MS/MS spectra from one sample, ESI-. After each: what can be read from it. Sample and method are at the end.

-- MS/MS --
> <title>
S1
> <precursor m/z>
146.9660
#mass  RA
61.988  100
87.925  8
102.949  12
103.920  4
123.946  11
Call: Likely inorganic or metal-containing ion. This scan alone may not settle the call. (p = 0.78). tR 6.2 min. CE 57.

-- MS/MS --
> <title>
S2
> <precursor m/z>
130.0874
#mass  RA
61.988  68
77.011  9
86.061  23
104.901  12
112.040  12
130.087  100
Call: The ion is C6H12NO2-. The spectrum may be mixed. tR 6.2 min. CE 57.

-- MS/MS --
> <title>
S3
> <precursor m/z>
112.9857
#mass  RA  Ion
68.996  100  CF3- loss of CO2
112.985  4  C2F3O2- precursor
Call: [M-H]- of C2HF3O2, probably Trifluoroacetic acid, O=C(O)C(F)(F)F. This scan alone may not settle the call. (p = 0.76). tR 6.2 min. CE 57.
Chance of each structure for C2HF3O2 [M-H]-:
  Trifluoroacetic acid, O=C(O)C(F)(F)F, p=76%
  none of these, p=24%

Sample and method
Source given for the study: Eggerthella lenta
Instrument: Thermo Q Exactive HF hybrid Orbitrap
Sample: time: 44; chromatography: HILIC; ACQUITY UPLC BEH Amide (150 x 2.1mm,1.7um); arg group: R; material: Bacterial culture supernatant; sample: R_c_TP3i_1
Data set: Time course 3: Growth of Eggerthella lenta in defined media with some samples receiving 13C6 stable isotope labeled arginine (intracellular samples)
